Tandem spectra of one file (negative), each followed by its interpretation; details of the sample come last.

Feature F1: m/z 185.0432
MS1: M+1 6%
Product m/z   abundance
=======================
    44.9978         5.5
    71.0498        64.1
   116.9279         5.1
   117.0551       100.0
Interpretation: Ion C6H10NaO5-, likely [M-H+HCOONa]- of C5H10O3; structure open. Another ion of the same compound would help confirm this. Retention 5.7 min. CE 35.
Assigned peaks: 117.0551 C5H9O3-; 71.0498 C4H7O-; 44.9978 CHO2-

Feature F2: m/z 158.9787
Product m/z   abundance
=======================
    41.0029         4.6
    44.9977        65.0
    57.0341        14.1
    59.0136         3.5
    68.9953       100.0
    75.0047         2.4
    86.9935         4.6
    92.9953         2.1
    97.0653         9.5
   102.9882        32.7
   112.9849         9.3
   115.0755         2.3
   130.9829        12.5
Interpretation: Likely magnesium adduct ion: MgC4H2NO3Na-. The spectrum may be mixed. Retention 5.6 min. CE 35.

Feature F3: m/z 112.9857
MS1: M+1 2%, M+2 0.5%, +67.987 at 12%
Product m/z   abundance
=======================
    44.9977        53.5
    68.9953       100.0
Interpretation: [M-H]- of C2HF3O2, probably Trifluoroacetic acid, O=C(O)C(F)(F)F. Likely class: Carboxylic acids and derivatives. Retention 5.6 min. CE 35.
Assigned peaks: 68.9953 CF3-
Structure candidates for C2HF3O2 [M-H]-, most likely first: 0.81 Trifluoroacetic acid, O=C(O)C(F)(F)F; 0.19 other

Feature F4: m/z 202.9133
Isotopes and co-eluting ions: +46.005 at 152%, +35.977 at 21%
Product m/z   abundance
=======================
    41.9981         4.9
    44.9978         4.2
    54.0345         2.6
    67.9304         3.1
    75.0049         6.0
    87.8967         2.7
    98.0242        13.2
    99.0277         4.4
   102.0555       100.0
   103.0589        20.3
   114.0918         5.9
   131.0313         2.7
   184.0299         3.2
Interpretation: No annotation. Retention 5.4 min. CE 35.

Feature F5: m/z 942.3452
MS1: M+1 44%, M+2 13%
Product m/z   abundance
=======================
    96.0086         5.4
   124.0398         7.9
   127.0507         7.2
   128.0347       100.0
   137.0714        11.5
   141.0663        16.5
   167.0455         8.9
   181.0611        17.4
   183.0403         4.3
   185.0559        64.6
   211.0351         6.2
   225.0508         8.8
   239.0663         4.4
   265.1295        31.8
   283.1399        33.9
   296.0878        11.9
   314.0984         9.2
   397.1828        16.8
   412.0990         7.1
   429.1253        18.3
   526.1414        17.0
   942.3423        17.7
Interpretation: Not annotated. Retention 5.7 min. CE 35.

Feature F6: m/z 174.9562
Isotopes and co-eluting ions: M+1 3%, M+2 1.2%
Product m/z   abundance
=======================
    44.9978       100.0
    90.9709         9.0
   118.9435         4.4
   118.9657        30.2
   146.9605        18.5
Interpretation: Reads as inorganic or metal-containing ion. Retention 5.5 min. CE 35.

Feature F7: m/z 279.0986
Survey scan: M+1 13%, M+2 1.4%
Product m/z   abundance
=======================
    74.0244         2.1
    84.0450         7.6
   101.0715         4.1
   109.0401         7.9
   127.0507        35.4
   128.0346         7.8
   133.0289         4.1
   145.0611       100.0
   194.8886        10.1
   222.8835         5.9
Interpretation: [M-H]- of C13H16N2O5; a weak lead is 3-hydroxyphenylacetoylglutamine, NC(=O)CCC(NC(=O)Cc1cccc(O)c1)C(=O)O or something close to it. Retention 5.5 min. CE 35.
Assigned peaks: 145.0611 C5H9N2O3-; 133.0289 C8H5O2-; 128.0346 C5H6NO3-; 127.0507 C5H7N2O2-; 109.0401 C5H5N2O-; 101.0715 C4H9N2O-; 84.0450 C4H6NO-
Structure candidates for C13H16N2O5 [M-H]-, most likely first: 0.12 3-hydroxyphenylacetoylglutamine, NC(=O)CCC(NC(=O)Cc1cccc(O)c1)C(=O)O; 0.04 NC(=O)CCC(NC(=O)Cc1ccc(O)cc1)C(=O)O (in silico); 0.84 other

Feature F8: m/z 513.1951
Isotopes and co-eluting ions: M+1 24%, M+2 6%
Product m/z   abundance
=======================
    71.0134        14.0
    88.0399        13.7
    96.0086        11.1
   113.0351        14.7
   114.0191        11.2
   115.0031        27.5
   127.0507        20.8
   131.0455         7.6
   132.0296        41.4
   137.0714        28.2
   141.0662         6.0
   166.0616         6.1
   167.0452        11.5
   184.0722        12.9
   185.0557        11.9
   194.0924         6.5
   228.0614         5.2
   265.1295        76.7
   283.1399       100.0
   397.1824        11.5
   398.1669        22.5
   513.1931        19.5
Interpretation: Unknown. Retention 5.7 min. CE 35.

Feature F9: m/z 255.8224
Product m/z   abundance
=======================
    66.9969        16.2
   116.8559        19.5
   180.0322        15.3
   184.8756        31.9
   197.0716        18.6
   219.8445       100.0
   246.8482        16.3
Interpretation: Reads as inorganic or metal-containing ion. Retention 5.4 min. CE 35.

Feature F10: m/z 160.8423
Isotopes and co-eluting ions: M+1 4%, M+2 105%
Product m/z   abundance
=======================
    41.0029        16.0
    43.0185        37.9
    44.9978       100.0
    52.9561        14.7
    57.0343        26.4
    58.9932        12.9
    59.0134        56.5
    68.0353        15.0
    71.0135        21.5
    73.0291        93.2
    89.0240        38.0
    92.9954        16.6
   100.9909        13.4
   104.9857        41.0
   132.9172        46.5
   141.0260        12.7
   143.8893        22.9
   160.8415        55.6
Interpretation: No annotation. Retention 5.4 min. CE 35.

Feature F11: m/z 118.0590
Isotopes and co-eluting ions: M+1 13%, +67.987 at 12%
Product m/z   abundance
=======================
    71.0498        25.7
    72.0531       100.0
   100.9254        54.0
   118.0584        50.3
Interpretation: Ion formula C5H9O3-; adduct and structure open. The selected precursor is its M+1 isotope peak. Retention 5.7 min. CE 35.

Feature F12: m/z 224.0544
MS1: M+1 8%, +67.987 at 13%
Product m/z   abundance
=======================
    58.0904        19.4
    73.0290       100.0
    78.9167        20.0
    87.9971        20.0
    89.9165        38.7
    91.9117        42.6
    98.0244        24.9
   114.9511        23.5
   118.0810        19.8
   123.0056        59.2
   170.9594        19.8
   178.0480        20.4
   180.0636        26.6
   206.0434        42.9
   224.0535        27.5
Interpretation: Precursor loses H2O to 206.0434, CO2 to 180.0636, CH2O2 to 178.0480. Retention 5.4 min. CE 35.

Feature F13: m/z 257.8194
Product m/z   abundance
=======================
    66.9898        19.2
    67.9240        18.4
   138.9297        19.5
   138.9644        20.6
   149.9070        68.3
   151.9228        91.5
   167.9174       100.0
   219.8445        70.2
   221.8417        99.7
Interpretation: Reads as inorganic or metal-containing ion. Retention 5.4 min. CE 35.

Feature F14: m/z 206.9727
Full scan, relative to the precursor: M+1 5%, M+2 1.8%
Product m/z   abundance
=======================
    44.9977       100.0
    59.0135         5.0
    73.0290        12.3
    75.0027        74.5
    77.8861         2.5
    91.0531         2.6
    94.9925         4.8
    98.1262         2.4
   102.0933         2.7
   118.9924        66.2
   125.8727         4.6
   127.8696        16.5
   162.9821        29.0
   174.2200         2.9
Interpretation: Precursor loses CO2 to 162.9821. Retention 5.4 min. CE 35.

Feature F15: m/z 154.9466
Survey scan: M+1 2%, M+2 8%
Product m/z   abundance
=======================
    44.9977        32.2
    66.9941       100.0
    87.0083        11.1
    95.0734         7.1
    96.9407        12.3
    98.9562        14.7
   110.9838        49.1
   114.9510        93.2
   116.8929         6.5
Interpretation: Reads as inorganic or metal-containing ion. Retention 5.6 min. CE 35.

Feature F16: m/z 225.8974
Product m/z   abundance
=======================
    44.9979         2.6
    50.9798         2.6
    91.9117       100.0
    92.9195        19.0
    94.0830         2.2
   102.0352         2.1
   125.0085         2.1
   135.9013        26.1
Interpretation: Reads as inorganic or metal-containing ion. Retention 5.6 min. CE 35.

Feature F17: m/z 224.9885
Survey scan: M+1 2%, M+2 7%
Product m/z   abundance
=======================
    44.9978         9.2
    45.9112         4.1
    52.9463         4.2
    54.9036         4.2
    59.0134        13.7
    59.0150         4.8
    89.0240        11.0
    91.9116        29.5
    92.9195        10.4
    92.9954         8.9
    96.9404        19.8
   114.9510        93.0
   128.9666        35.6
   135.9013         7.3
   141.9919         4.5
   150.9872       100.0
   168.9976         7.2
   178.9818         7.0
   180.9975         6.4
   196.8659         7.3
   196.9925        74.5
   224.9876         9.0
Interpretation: Precursor loses CO to 196.9925, C2H2O3 to 150.9872. Retention 5.7 min. CE 35.

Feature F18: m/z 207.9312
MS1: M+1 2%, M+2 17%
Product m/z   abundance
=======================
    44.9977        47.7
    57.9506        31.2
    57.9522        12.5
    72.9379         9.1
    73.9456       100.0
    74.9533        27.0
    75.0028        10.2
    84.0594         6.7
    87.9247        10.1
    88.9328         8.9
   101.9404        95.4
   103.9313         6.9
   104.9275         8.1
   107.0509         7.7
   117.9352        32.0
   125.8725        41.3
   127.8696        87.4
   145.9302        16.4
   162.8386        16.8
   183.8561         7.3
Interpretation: Reads as inorganic or metal-containing ion. Retention 5.6 min. CE 35.

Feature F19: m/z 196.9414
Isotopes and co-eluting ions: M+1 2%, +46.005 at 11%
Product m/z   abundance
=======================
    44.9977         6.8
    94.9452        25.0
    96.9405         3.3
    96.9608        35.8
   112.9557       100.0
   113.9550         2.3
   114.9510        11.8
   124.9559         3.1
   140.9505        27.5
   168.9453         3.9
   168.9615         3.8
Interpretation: Reads as inorganic or metal-containing ion. Retention 5.4 min. CE 35.

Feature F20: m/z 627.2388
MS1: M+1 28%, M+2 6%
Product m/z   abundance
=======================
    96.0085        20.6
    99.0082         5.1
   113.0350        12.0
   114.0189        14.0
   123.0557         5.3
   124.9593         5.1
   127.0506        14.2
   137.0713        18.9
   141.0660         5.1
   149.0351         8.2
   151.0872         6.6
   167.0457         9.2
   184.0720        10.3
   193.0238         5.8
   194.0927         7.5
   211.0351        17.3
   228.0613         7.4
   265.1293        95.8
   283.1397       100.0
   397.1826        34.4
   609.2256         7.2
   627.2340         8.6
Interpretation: Not annotated. Retention 5.5 min. CE 35.

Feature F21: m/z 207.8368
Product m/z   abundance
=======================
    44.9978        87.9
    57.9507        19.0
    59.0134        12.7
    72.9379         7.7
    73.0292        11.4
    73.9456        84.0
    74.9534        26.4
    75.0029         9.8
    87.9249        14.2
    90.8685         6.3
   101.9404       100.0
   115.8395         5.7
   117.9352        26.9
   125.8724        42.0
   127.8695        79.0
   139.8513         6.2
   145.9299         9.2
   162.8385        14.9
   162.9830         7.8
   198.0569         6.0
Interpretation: Reads as inorganic or metal-containing ion. The spectrum may be mixed. Retention 5.5 min. CE 35.

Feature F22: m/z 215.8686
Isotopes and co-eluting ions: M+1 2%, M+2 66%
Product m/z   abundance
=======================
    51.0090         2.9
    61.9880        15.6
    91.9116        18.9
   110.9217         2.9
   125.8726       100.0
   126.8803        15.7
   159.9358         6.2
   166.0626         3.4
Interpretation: Reads as inorganic or metal-containing ion. Retention 5.5 min. CE 35.

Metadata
Organism or sample type: Homo sapiens
MS platform: Thermo Orbitrap Fusion Lumos Tribrid
Material: bone marrow serum
Clinical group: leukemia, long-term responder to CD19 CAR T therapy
Treatment: CD19 CAR T cell therapy
Method: reversed-phase negative
Time: day 28 after CAR T infusion
Sample: outcome: Long-term responders
Study: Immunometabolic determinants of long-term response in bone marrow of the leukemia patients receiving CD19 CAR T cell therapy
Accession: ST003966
